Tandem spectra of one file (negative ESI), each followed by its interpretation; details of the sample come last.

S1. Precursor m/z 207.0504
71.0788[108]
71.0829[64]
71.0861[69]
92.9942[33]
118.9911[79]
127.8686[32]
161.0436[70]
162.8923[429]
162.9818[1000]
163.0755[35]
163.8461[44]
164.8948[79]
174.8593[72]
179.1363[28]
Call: Likely inorganic or metal-containing ion. The spectrum may be mixed. It comes off at 146 s. Collision energy 21.5.

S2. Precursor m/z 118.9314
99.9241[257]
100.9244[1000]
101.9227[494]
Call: Likely inorganic or metal-containing ion. The spectrum may be mixed. It comes off at 143 s. Collision energy 21.5.

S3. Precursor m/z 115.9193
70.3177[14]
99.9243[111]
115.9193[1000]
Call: Likely inorganic or metal-containing ion. A better scan would help confirm this. It comes off at 145 s. Collision energy 21.5.

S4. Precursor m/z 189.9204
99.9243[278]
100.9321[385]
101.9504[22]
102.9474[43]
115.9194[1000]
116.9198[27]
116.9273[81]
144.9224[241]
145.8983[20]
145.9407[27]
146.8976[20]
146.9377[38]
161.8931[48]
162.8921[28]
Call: Likely inorganic or metal-containing ion. It comes off at 147 s. Collision energy 21.5.

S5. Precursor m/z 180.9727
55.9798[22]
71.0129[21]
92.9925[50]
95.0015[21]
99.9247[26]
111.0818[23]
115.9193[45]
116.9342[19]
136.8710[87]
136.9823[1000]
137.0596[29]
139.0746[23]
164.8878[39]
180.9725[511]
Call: Likely inorganic or metal-containing ion. It comes off at 151 s. Collision energy 21.5.

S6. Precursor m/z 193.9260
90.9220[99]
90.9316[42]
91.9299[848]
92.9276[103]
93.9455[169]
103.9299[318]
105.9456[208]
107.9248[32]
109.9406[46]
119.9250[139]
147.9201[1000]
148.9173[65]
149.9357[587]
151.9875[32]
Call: Likely inorganic or metal-containing ion. It comes off at 142 s. Collision energy 21.5.

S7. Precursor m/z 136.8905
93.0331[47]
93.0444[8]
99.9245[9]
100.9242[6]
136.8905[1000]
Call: Likely inorganic or metal-containing ion. A better scan would help confirm this. It comes off at 149 s. Collision energy 21.5.

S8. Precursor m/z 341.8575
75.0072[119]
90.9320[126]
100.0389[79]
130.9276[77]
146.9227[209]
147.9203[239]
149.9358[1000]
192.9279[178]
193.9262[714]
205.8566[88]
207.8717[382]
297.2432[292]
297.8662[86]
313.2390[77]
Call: Likely inorganic or metal-containing ion. It comes off at 141 s. Collision energy 21.5.

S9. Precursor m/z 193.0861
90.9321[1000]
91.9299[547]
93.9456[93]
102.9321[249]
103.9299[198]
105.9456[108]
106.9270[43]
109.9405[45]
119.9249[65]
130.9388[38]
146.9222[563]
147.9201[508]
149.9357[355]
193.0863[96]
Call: Likely inorganic or metal-containing ion. The spectrum may be mixed. It comes off at 142 s. Collision energy 21.5.

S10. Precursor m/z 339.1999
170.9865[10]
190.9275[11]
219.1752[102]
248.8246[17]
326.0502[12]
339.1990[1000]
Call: The ion is C19H31O3S-. A better scan would help confirm this. It comes off at 140 s. Collision energy 21.5.
Peak formulas, by exact mass: m/z 219.1752 C15H23O- (C4H8O2S lost); m/z 339.1990 C19H31O3S- (precursor)

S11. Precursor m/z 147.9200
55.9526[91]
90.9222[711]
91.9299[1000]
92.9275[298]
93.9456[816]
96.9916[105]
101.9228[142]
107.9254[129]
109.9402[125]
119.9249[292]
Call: Likely inorganic or metal-containing ion. It comes off at 147 s. Collision energy 21.5.

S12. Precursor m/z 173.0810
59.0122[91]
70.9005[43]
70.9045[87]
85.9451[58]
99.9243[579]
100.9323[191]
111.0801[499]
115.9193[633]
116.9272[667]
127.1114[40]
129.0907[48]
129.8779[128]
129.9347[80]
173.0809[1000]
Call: Likely inorganic or metal-containing ion. It comes off at 150 s. Collision energy 21.5.

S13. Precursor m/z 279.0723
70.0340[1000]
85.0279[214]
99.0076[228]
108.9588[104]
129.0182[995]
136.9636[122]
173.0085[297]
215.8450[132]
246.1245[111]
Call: The ion is C10H15O9-. A better scan would help confirm this. It comes off at 141 s. Collision energy 21.5.

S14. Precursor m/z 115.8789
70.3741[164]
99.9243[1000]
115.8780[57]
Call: Likely inorganic or metal-containing ion. A better scan would help confirm this. The spectrum may be mixed. It comes off at 141 s. Collision energy 21.5.

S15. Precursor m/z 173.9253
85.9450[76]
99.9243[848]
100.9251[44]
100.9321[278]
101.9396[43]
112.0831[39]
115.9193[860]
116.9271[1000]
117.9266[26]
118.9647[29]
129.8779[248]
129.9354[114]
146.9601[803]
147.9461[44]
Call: Likely inorganic or metal-containing ion. It comes off at 144 s. Collision energy 21.5.

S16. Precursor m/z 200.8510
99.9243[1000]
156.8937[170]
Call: Likely inorganic or metal-containing ion. A better scan would help confirm this. The spectrum may be mixed. It comes off at 141 s. Collision energy 21.5.

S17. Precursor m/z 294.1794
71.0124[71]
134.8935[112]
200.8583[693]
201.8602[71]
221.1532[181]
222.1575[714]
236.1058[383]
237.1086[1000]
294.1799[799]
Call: The ion is C17H25O4-. The selected precursor is its M+1 isotope peak. It comes off at 147 s. Collision energy 21.5.

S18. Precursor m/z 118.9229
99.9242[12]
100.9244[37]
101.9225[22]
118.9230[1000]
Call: Likely inorganic or metal-containing ion. It comes off at 147 s. Collision energy 21.5.

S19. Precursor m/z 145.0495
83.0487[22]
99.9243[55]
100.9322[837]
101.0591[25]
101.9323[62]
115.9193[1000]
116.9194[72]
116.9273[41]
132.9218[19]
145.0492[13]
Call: Likely inorganic or metal-containing ion. The spectrum may be mixed. It comes off at 139 s. Collision energy 21.5.

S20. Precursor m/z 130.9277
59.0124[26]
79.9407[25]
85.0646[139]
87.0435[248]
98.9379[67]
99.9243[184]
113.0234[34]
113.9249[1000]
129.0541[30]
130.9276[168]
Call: Likely inorganic or metal-containing ion. It comes off at 138 s. Collision energy 21.5.

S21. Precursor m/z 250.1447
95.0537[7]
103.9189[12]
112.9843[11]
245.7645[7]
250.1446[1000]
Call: Likely inorganic or metal-containing ion. A better scan would help confirm this. It comes off at 138 s. Collision energy 21.5.

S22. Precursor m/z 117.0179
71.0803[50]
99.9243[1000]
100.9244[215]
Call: Likely inorganic or metal-containing ion. The spectrum may be mixed. It comes off at 145 s. Collision energy 21.5.

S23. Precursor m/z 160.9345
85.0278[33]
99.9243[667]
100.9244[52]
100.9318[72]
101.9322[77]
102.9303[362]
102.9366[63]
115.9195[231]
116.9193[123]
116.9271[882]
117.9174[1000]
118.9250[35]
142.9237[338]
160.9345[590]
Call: Likely inorganic or metal-containing ion. The spectrum may be mixed. It comes off at 139 s. Collision energy 21.5.

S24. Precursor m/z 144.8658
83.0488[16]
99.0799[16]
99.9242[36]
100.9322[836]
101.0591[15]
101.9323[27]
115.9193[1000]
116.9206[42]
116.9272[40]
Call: Likely inorganic or metal-containing ion. The spectrum may be mixed. It comes off at 143 s. Collision energy 21.5.

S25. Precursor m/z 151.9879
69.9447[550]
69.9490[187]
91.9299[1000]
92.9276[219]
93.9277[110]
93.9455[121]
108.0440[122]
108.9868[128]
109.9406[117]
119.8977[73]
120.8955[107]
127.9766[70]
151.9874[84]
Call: Likely inorganic or metal-containing ion. It comes off at 146 s. Collision energy 21.5.

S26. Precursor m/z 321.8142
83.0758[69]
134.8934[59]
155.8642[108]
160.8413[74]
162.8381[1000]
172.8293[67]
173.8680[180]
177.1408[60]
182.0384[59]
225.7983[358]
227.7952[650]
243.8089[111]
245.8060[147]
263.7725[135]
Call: Likely inorganic or metal-containing ion. It comes off at 138 s. Collision energy 21.5.

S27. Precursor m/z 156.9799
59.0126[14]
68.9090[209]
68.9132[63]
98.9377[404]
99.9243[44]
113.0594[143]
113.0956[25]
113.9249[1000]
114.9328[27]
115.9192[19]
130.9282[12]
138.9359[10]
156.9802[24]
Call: Likely inorganic or metal-containing ion. It comes off at 142 s. Collision energy 21.5.

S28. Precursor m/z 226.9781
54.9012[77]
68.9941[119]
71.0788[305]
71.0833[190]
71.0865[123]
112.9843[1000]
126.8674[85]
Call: Likely inorganic or metal-containing ion. A better scan would help confirm this. It comes off at 143 s. Collision energy 21.5.

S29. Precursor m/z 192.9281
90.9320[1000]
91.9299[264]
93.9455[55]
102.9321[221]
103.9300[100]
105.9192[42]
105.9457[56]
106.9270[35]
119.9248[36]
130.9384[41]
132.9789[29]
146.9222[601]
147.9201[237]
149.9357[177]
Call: Likely inorganic or metal-containing ion. It comes off at 142 s. Collision energy 21.5.

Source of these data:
Organism or sample type: Solanum lycopersicum
Acquired on: Thermo Q Exactive Plus Orbitrap
Sample: method: C30 reversed phase, negative mode; treatment: control (no waterlogging); extract: isopropanol/chloroform/methanol lipid extraction; strain: Moneymaker; material: roots; chromatography: Reversed phase; Thermo Accucore C30 (150 x 2.1mm,2.6um)
Title: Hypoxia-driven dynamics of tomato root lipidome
